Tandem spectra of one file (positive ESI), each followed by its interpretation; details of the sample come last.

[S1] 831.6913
125.0008   0.01 / 184.0736   0.25 [C5H15NO4P+] / 385.2629   0.01 / 772.6231   0.01 / 773.6304   0.12 /
813.6951   0.01 / 831.6896   1.00 [C47H96N2O7P+ (precursor)]
Interpretation: Best ion formula, uncertain: C47H96N2O7P+. Retention 7.7 min.

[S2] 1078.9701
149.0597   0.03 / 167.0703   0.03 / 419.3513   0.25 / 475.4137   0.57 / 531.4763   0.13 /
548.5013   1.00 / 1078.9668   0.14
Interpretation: Best ion formula, uncertain: C70H128NO6+. This ion alone may not settle the call. Much of the strong signal is not assigned to this ion. Retention 8.2 min.

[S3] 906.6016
627.5339   0.03 / 628.5358   0.04 / 629.5454   1.00 / 889.5743   0.16 [C47H86O13P+ loss of NH3] / 906.5981   0.15 [C47H89NO13P+ (precursor)]
Interpretation: Ion C47H89NO13P+, likely [M+NH4]+ of C47H85O13P; structure open. Retention 5.9 min.

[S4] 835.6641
652.5945   0.13 / 776.5877   0.22 [C44H84NNaO6P+ loss of C3H9N] / 835.6606   1.00 [C47H93N2NaO6P+ (precursor)]
Interpretation: Ion C47H93N2NaO6P+, likely [M+Na]+ of C47H93N2O6P; structure open. Retention 8.0 min.

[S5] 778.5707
184.0730   0.01 [C5H15NO4P+] / 294.3147   0.01 / 307.3010   0.01 / 361.2726   0.06 [C23H37O3+] / 385.2730   0.01 /
386.2770   0.01 / 387.2882   0.25 [C25H39O3+] / 389.3039   0.02 [C25H41O3+] / 390.2791   0.01 / 392.2918   0.10 /
393.2911   0.01 / 418.3070   0.05 / 484.2810   0.01 / 510.2966   0.02 [C27H45NO6P+] / 637.5515   0.21 /
720.5894   0.03 / 760.5605   0.01 [C45H79NO6P+ loss of H2O] / 776.0903   0.01 / 778.5704   1.00 [C45H81NO7P+ (precursor)]
Interpretation: A weak lead: PE O-40:6, C45H80NO7P, [M+H]+. Retention 7.4 min.

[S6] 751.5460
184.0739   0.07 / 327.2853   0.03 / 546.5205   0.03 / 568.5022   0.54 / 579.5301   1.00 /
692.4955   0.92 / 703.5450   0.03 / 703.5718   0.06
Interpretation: Best ion formula, uncertain: C40H80O10P+. A better scan would help confirm this. Retention 6.2 min.

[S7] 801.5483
203.1427   0.03 / 219.1734   1.00 [C15H23O+] / 728.4561   0.03 / 784.5214   0.20 [C48H70N3O6+ loss of NH3] / 801.5449   0.66 [C48H73N4O6+ (precursor)]
Interpretation: [M+NH4]+ of C48H69N3O6; best candidate, uncertain: Irganox 3114, CC(C)(C)c1cc(Cn2c(=O)n(Cc3cc(C(C)(C)C)c(O)c(C(C)(C)C)c3)c(=O)n(Cc3cc(C(C)(C)C)c(O)c(C(C)(C)C)c3)c2=O)cc(C(C)(C)C)c1O. Retention 5.8 min.
Structure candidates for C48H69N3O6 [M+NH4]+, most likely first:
Irganox 3114, CC(C)(C)c1cc(Cn2c(=O)n(Cc3cc(C(C)(C)C)c(O)c(C(C)(C)C)c3)c(=O)n(Cc3cc(C(C)(C)C)c(O)c(C(C)(C)C)c3)c2=O)cc(C(C)(C)C)c1O: 0.65
none of these: 0.35

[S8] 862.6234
264.2678   0.25 [C18H34N+] / 282.2776   0.04 [C18H36NO+] / 490.4816   0.02 / 502.4966   0.11 [C34H64NO+] / 504.5118   0.02 /
520.5065   0.84 [C34H66NO2+] / 538.5133   0.12 / 682.5352   0.02 / 682.5623   0.03 / 700.5585   0.03 /
802.5310   0.13 / 804.5500   0.11 [C42H78NO13+ loss of C4H10] / 841.9337   0.02 / 844.6062   0.92 / 862.6189   1.00 [C46H88NO13+ (precursor)]
Interpretation: A weak lead: Hex2Cer 34:1;O2, C46H87NO13, [M+H]+. Retention 5.9 min.

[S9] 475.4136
57.0722   0.04 / 107.0491   0.53 [C7H7O+] / 121.0655   0.07 [C8H9O+] / 147.0822   0.03 / 149.0605   1.00 [C9H9O2+] /
163.1113   0.28 [C11H15O+] / 167.0695   0.48 [C9H11O3+] / 205.1143   0.02 / 205.1244   0.05 / 223.1319   0.04 [C13H19O3+] /
256.9651   0.03 / 359.3277   0.10 [C25H43O+ loss of C6H12O2] / 414.9573   0.04 / 419.2365   0.03 / 419.3493   0.96 [C27H47O3+ loss of C4H8] /
475.4115   0.72 [C31H55O3+ (precursor)]
Interpretation: [M+H]+ of C31H54O3; a weak lead is octadecyl 3-(3-tert-butyl-4-hydroxyphenyl)propanoate, CCCCCCCCCCCCCCCCCCOC(=O)CCc1ccc(O)c(C(C)(C)C)c1 or something close to it. Likely class: Fatty Acyls. Retention 8.1 min.
Structure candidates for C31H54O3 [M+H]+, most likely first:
octadecyl 3-(3-tert-butyl-4-hydroxyphenyl)propanoate, CCCCCCCCCCCCCCCCCCOC(=O)CCc1ccc(O)c(C(C)(C)C)c1: 0.58
tetradecyl 3-(3,5-ditert-butyl-4-hydroxyphenyl)propanoate, CCCCCCCCCCCCCCOC(=O)CCc1cc(C(C)(C)C)c(O)c(C(C)(C)C)c1: 0.06
octadecan-2-yl 3-(3-tert-butyl-4-hydroxyphenyl)propanoate, CCCCCCCCCCCCCCCCC(C)OC(=O)CCc1ccc(O)c(C(C)(C)C)c1: 0.04
octadecyl 3-(2-tert-butyl-4-hydroxyphenyl)propanoate, CCCCCCCCCCCCCCCCCCOC(=O)CCc1ccc(O)cc1C(C)(C)C: 0.04
none of these: 0.28

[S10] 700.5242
266.2848   0.02 / 279.2675   0.02 / 281.0502   0.02 / 337.2730   0.62 [C21H37O3+] / 341.0149   0.02 /
355.0692   0.06 / 364.2599   0.28 [C18H39NO4P+] / 371.1003   0.05 / 429.0860   0.01 / 445.1197   0.03 /
460.2795   0.04 [C23H43NO6P+] / 559.5056   0.17 [C37H67O3+ loss of C2H8NO4P] / 593.1561   0.01 / 682.5124   0.02 / 700.5241   1.00 [C39H75NO7P+ (precursor)]
Interpretation: A weak lead: PE O-34:3, C39H74NO7P, [M+H]+. Retention 6.8 min.

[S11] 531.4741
57.0733   0.03 / 104.9997   0.03 / 107.0489   0.25 [C7H7O+] / 149.0593   0.50 [C9H9O2+] / 163.1090   0.10 /
167.0688   0.33 [C9H11O3+] / 205.1248   0.03 / 419.3521   0.88 [C27H47O3+ loss of C8H16] / 426.3242   0.04 / 475.4105   1.00 [C31H55O3+ loss of C4H8] /
531.4753   0.25 [C35H63O3+ (precursor)]
Interpretation: Likely Irganox 1076, CCCCCCCCCCCCCCCCCCOC(=O)CCc1cc(C(C)(C)C)c(O)c(C(C)(C)C)c1 or a close isomer (C35H62O3, [M+H]+). Retention 8.2 min.
Structure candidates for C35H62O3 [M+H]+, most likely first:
Irganox 1076, CCCCCCCCCCCCCCCCCCOC(=O)CCc1cc(C(C)(C)C)c(O)c(C(C)(C)C)c1: 0.77
none of these: 0.23

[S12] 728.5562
294.3149   0.02 / 307.2997   0.03 [C21H39O+] / 337.2730   0.59 [C21H37O3+] / 339.2883   0.04 [C21H39O3+] / 390.2748   0.02 /
392.2917   0.30 / 460.2804   0.04 [C23H43NO6P+] / 466.3259   0.01 / 587.5360   0.18 [C39H71O3+ loss of C2H8NO4P] / 710.5453   0.02 /
728.5557   1.00 [C41H79NO7P+ (precursor)]
Interpretation: A weak lead: PE O-36:3, C41H78NO7P, [M+H]+. Retention 7.4 min.

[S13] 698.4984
119.0860   0.24 [C9H11+] / 413.3238   0.03 / 547.3939   0.05 / 561.3714   0.02 / 681.4684   1.00 [C42H65O7+ loss of NH3] /
698.4940   0.47 [C42H68NO7+ (precursor)]
Interpretation: Best ion formula, uncertain: C42H68NO7+. Retention 6.1 min.
Structure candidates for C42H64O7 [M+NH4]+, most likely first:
CCCCCCCCCCCCCCCCCC(=O)OCC(O)C1OC(c2ccc(C)c(C)c2)OC2COC(c3ccc(C)c(C)c3)OC21: 0.14
none of these: 0.86

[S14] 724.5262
203.1791   0.02 [C15H23+] / 266.2834   0.03 [C18H36N+] / 269.2253   0.02 / 279.2685   0.03 [C19H35O+] / 330.2808   0.01 /
361.2731   0.56 [C23H37O3+] / 364.2605   0.32 / 438.2970   0.02 / 484.2821   0.05 [C25H43NO6P+] / 583.5074   0.21 [C39H67O3+ loss of C2H8NO4P] /
706.5165   0.02 / 724.5236   1.00 [C41H75NO7P+ (precursor)]
Interpretation: A weak lead: PE O-36:5, C41H74NO7P, [M+H]+. Retention 6.7 min.

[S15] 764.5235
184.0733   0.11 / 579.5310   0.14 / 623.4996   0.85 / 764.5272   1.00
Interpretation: The ion is C43H75NO8P+. Retention 6.3 min.

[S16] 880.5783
603.5309   1.00 [C39H71O4+] / 863.5591   0.16 [C45H84O13P+ loss of NH3] / 880.5839   0.14 [C45H87NO13P+ (precursor)]
Interpretation: Ion C45H87NO13P+, likely [M+NH4]+ of C45H83O13P; structure open. Retention 5.7 min.

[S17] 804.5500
146.9814   0.01 [C2H5NaO4P+] / 184.0721   0.03 / 599.4988   0.03 / 621.4803   0.12 / 745.4692   0.15 /
804.5440   1.00 [C44H80NNaO8P+ (precursor)]
Interpretation: The ion is C44H80NNaO8P+. Likely class: Glycerophospholipids. Retention 6.1 min.

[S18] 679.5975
59.0610   0.45 [C2H7N2+] / 59.0871   0.08 / 679.5936   1.00 [C41H79N2O5+ (precursor)]
Interpretation: Best ion formula, uncertain: C41H79N2O5+. This ion alone may not settle the call. Retention 8.1 min.

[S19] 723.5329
146.9813   0.01 / 184.0723   0.02 / 185.0749   0.01 / 500.4768   0.01 / 540.4736   0.16 /
664.4642   0.24 [C36H68NNaO6P+ loss of C3H9N] / 721.2378   0.01 / 723.5361   1.00 [C39H77N2NaO6P+ (precursor)]
Interpretation: A weak lead: SM 34:2;O2, C39H77N2O6P, [M+Na]+. Retention 5.8 min.

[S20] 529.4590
57.0725   0.01 / 147.0436   0.13 [C9H7O2+] / 165.0542   0.23 [C9H9O3+] / 203.1060   0.09 [C13H15O2+] / 221.1167   0.25 [C13H17O3+] /
259.1685   0.32 [C17H23O2+] / 277.1791   0.05 [C17H25O3+] / 473.3969   0.13 [C31H53O3+ loss of C4H8] / 529.4592   1.00 [C35H61O3+ (precursor)]
Interpretation: [M+H]+ of C35H60O3; a weak lead is CCCCCCCCCCCCCCCCCCOC(=O)C=Cc1cc(C(C)(C)C)c(O)c(C(C)(C)C)c1 or something close to it. Likely class: Fatty Acyls. Retention 8.3 min.
Structure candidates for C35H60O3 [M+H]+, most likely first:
CCCCCCCCCCCCCCCCCCOC(=O)C=Cc1cc(C(C)(C)C)c(O)c(C(C)(C)C)c1: 0.69
none of these: 0.31

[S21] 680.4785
439.2015   0.04 / 495.2638   0.18 [C30H40O4P+ loss of C12H27N] / 551.3232   0.22 / 607.3874   0.31 [C38H56O4P+ loss of C4H11N] / 663.4492   1.00 [C42H64O4P+ loss of NH3] /
680.4757   0.11 [C42H67NO4P+ (precursor)]
Interpretation: [M+NH4]+ of C42H63O4P; best candidate, uncertain: Tris(2,4-di-tert-butylphenyl)phosphate, CC(C)(C)c1ccc(OP(=O)(Oc2ccc(C(C)(C)C)cc2C(C)(C)C)Oc2ccc(C(C)(C)C)cc2C(C)(C)C)c(C(C)(C)C)c1. Retention 7.7 min.
Structure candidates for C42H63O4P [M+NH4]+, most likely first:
Tris(2,4-di-tert-butylphenyl)phosphate, CC(C)(C)c1ccc(OP(=O)(Oc2ccc(C(C)(C)C)cc2C(C)(C)C)Oc2ccc(C(C)(C)C)cc2C(C)(C)C)c(C(C)(C)C)c1: 0.61
tris(3,5-ditert-butylphenyl) phosphate, CC(C)(C)c1cc(OP(=O)(Oc2cc(C(C)(C)C)cc(C(C)(C)C)c2)Oc2cc(C(C)(C)C)cc(C(C)(C)C)c2)cc(C(C)(C)C)c1: 0.04
none of these: 0.35

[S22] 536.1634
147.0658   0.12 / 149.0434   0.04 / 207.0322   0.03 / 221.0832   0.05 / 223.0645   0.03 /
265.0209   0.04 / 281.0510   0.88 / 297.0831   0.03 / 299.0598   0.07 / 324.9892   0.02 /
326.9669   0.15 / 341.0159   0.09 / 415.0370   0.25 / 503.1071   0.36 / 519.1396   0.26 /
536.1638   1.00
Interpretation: Reads as siloxane background ion. Retention 6.9 min.

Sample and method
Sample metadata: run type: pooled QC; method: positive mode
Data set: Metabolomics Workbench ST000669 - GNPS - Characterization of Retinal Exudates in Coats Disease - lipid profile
Tags: Metabolomics Workbench, ST000669, MS analysis
